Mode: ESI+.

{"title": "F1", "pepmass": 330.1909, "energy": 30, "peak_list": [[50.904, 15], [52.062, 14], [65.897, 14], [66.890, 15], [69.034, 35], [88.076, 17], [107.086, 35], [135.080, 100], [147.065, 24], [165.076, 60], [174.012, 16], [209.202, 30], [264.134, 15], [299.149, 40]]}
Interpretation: Ion formula probably C16H28NO6+.
Peaks:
- m/z 69.034 C4H5O+
- m/z 88.076 C4H10NO+
- m/z 107.086 C8H11+
- m/z 135.080 C9H11O+
- m/z 147.065 C6H11O4+
- m/z 165.076 C6H13O5+
- m/z 299.149 C15H23O6+
